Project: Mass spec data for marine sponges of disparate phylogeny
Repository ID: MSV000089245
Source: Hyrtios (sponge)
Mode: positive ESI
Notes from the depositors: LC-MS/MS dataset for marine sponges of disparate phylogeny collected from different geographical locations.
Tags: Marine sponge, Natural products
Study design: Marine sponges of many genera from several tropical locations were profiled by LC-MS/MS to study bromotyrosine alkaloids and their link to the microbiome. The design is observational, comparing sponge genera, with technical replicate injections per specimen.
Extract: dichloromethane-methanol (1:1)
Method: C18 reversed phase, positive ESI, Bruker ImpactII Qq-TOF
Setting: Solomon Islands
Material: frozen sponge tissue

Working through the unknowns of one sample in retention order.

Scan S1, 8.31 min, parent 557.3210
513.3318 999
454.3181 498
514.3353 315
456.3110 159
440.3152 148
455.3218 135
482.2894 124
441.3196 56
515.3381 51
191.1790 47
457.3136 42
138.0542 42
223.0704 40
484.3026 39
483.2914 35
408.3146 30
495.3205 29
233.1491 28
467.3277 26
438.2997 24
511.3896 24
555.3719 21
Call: Mass differences fit CO2 to 513.3318, C2H5NO2 to 482.2894.

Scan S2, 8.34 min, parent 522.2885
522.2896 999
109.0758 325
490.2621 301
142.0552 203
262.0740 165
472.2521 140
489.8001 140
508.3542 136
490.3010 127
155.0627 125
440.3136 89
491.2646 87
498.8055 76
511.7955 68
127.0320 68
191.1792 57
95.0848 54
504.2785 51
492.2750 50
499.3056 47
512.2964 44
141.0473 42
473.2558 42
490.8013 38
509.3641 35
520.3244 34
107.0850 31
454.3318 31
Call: Mass differences fit H2O to 504.2785, CH2O to 492.2750, CH4O to 490.2621. By mass alone: 109.0758 C6H9N2+, 107.0850 C8H11+.

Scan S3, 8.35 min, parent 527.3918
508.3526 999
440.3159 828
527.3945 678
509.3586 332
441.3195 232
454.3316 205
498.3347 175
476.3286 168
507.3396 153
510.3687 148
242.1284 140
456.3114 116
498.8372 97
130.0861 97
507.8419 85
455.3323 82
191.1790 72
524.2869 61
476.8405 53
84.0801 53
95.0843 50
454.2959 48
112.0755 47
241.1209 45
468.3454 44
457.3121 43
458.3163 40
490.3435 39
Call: By mass alone: 84.0801 C5H10N+. Formula candidates: C31H51N4O3+ (score 0.10, explains 59%).

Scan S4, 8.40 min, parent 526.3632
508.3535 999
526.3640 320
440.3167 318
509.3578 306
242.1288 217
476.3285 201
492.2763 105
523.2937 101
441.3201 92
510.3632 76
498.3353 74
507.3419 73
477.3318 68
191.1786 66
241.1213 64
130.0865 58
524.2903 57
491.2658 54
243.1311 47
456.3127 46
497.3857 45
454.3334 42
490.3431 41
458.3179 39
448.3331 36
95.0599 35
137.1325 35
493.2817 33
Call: Mass differences fit H2O to 508.3535. Formula candidates: C31H48N3O4+ (score 0.55, explains 74%). If right, neutral C31H47N3O4, [M+H]+. Assuming C31H48N3O4+: main product ions: 508.3535 C31H46N3O3+, 498.3353 C29H44N3O4+, 490.3431 C31H44N3O2+, 476.3285 C30H42N3O2+, 454.3334 C29H44NO3+, 440.3167 C28H42NO3+, 242.1288 C14H16N3O+, 241.1213 C16H17O2+, 130.0865 C6H12NO2+.

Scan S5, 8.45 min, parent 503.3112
422.2682 999 C27H36NO3+ (CH7NO3 lost)
503.3112 605 C28H43N2O6+ (precursor)
376.2628 346 C26H34NO+ (C2H9NO5 lost)
423.2715 280
377.2661 118
404.2575 114 C27H34NO2+ (CH9NO4 lost)
482.3914 69
346.2526 49 C25H32N+ (C3H11NO6 lost)
191.1790 48
500.3362 46
501.3347 43
284.1283 41 C17H18NO3+
424.2751 40
95.0853 34
131.1290 33
464.3819 31
298.1412 30
394.2742 30
137.1320 29
405.2606 26
483.3973 25
467.2872 25
456.3279 25
397.3163 23
485.2997 22
Call: Best ion formula, uncertain: C28H43N2O6+. Estimated probability 0.79.

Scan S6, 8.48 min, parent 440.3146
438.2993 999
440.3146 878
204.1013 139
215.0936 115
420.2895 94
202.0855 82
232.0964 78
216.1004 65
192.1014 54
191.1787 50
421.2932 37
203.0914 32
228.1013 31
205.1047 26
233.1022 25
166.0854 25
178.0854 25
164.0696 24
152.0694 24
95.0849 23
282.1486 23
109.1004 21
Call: Ion C28H42NO3+, likely [M+H]+ of C28H41NO3; structure open.

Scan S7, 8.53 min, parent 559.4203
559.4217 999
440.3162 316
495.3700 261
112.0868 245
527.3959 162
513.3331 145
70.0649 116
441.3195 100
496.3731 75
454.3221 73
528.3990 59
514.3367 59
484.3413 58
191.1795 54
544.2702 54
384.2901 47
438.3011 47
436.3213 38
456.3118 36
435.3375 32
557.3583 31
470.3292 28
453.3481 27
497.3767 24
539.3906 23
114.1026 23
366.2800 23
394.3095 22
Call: Mass differences fit CH4O to 527.3959. By mass alone: 70.0649 C4H8N+. Formula candidates: C32H55N4O4+ (score 0.16, explains 74%).

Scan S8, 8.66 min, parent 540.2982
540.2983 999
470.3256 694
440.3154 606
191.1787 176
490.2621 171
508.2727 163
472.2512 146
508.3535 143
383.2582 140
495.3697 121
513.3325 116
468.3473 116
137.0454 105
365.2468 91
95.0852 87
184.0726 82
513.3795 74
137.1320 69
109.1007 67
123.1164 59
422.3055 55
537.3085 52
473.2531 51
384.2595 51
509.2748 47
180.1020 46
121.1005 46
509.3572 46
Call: Mass differences fit CH4O to 508.2727. By mass alone: 137.1320 C10H17+, 123.1164 C9H15+, 109.1007 C8H13+, 95.0852 C7H11+. Formula candidates: C28H46NO7S+ (score 0.48, explains 78%).

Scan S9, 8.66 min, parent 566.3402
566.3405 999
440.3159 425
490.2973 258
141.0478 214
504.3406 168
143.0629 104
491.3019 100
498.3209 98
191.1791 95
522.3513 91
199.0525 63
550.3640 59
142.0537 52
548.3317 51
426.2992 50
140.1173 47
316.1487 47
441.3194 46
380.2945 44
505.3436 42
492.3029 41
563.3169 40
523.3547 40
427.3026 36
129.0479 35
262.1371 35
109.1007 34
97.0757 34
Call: Mass differences fit H2O to 548.3317, CO2 to 522.3513. By mass alone: 109.1007 C8H13+, 97.0757 C5H9N2+.

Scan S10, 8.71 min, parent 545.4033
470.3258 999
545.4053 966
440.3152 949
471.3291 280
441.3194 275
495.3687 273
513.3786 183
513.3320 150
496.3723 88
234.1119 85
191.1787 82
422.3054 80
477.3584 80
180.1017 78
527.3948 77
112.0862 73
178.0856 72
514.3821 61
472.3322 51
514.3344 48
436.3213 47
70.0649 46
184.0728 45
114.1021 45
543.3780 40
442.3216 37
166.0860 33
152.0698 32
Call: Mass differences fit CH4O to 513.3786. Formula candidates: C31H53N4O4+ (score 0.12, explains 89%).

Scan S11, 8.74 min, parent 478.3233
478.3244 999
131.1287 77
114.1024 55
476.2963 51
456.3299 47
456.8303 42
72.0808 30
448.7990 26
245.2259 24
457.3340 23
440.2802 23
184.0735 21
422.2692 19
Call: By mass alone: 131.1287 C5H15N4+, 72.0808 C4H10N+.

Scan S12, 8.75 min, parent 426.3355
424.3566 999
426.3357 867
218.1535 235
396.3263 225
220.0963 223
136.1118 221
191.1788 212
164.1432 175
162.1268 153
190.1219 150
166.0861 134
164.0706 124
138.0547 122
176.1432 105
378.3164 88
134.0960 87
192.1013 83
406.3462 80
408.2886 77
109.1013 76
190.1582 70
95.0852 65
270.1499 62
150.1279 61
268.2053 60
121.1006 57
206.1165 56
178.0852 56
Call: Mass differences fit CH2O to 396.3263. By mass alone: 164.1432 C11H18N+, 150.1279 C10H16N+, 136.1118 C9H14N+, 134.0960 C9H12N+, 121.1006 C9H13+, 109.1013 C8H13+, 95.0852 C7H11+.

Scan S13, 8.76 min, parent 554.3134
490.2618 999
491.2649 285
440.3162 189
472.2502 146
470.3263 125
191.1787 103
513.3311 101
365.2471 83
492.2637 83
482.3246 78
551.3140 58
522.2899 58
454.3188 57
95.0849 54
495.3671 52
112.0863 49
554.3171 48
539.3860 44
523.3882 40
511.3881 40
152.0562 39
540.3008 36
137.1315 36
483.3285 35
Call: Formula candidates: C33H45KN3O2+ (score 0.62, explains 80%). If right, neutral C33H45N3O2, [M+K]+. Assuming C33H45KN3O2+: peaks explained: 522.2899 C32H41KN3O+, 490.2618 C31H37KN3+, 454.3188 C31H40N3+, 365.2471 C25H33O2+, 112.0863 C5H10N3+, 95.0849 C7H11+.

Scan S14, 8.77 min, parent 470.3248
470.3258 999 C29H44NO4+ (precursor)
468.3103 434
440.3160 259 C28H42NO3+ (CH2O lost)
166.0857 227 C9H12NO2+
234.1122 226 C13H16NO3+
178.0857 210 C10H12NO2+
152.0701 190 C8H10NO2+
180.1014 185 C10H14NO2+
191.1790 133
164.0702 121 C9H10NO2+
408.2894 114 C27H38NO2+ (C2H6O2 lost)
422.3053 107 C28H40NO2+ (CH4O2 lost)
192.1015 89 C11H14NO2+
204.1015 77 C12H14NO2+
284.1642 76 C18H22NO2+ (C11H22O2 lost)
441.3194 76
206.1170 74 C12H16NO2+
218.1172 64 C13H16NO2+
270.1487 63 C17H20NO2+
220.1326 56 C13H18NO2+
95.0854 56 C7H11+
138.0545 48 C7H8NO2+
109.1007 42 C8H13+
135.1166 36 C10H15+
121.1008 34 C9H13+
230.1172 34 C14H16NO2+
423.3087 33
244.1328 33 C15H18NO2+
Call: Best ion formula, uncertain: C29H44NO4+. Estimated probability 0.61.

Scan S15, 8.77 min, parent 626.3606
608.3513 999 C35H50N3O4S+ (H2O lost)
504.3405 503
609.3543 398
505.3437 191
141.0475 161 C6H9N2S+
548.3301 114 C33H46N3O2S+ (C2H6O3 lost)
610.3541 114
292.1113 58
199.0531 58
143.0636 48 C6H11N2S+
506.3428 44
626.3628 43 C35H52N3O5S+ (precursor)
549.3336 41
262.1370 40 C14H20N3S+
362.2837 40
129.0477 38
191.1791 36
418.3468 34
462.3375 30
363.2901 25
248.1216 24
142.0540 22
434.3425 20
Call: Best ion formula, uncertain: C35H52N3O5S+. Estimated probability 0.51.

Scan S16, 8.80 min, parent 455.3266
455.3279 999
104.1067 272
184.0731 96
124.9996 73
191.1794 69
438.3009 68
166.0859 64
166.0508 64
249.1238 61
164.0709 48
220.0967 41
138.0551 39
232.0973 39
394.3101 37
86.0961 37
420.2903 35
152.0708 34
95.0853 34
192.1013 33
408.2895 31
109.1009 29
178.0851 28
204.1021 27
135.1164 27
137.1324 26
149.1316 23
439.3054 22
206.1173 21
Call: Mass differences fit NH3 to 438.3009, H2O + NH3 to 420.2903. By mass alone: 137.1324 C10H17+, 135.1164 C10H15+, 109.1009 C8H13+, 104.1067 C5H14NO+, 95.0853 C7H11+, 86.0961 C5H12N+.

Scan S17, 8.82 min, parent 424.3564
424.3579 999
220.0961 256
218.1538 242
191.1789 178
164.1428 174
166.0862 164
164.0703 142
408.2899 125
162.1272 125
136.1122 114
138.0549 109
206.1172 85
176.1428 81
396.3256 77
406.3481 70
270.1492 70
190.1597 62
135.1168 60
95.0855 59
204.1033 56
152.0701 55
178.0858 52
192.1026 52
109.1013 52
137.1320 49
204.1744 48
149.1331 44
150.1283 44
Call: Mass differences fit C2H4 to 396.3256. By mass alone: 164.1428 C11H18N+, 162.1272 C11H16N+, 150.1283 C10H16N+, 149.1331 C11H17+, 137.1320 C10H17+, 136.1122 C9H14N+, 135.1168 C10H15+, 109.1013 C8H13+, 95.0855 C7H11+.

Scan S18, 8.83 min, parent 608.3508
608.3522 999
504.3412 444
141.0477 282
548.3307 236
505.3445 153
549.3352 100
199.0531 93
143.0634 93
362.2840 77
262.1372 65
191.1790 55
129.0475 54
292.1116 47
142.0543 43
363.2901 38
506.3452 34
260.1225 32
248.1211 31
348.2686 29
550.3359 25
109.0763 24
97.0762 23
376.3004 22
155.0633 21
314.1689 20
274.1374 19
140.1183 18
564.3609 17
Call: Mass differences fit C2H4O2 to 548.3307. By mass alone: 109.0763 C6H9N2+, 97.0762 C5H9N2+.

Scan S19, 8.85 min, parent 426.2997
426.3000 999 C27H40NO3+ (precursor)
424.3571 314
220.0963 293 C12H14NO3+
166.0858 182 C9H12NO2+
191.1788 171
164.0701 160 C9H10NO2+
138.0547 137 C7H8NO2+
408.2900 116 C27H38NO2+ (H2O lost)
206.1169 91 C12H16NO2+
95.0853 85 C7H11+
218.1540 84 C14H20NO+
178.0855 82 C10H12NO2+
192.1019 79 C11H14NO2+
136.1118 75 C9H14N+
270.1480 72 C17H20NO2+ (C10H20O lost)
152.0703 67 C8H10NO2+
164.1423 59 C11H18N+
162.1275 58 C11H16N+
204.1015 51 C12H14NO2+
135.1164 49 C10H15+
109.1012 46 C8H13+
121.1005 42 C9H13+
221.0998 37
190.1224 37 C12H16NO+
396.3266 37
190.0855 36 C11H12NO2+
149.1325 35 C11H17+
107.0850 34 C8H11+
Call: Best ion formula, uncertain: C27H40NO3+. Estimated probability 0.63.
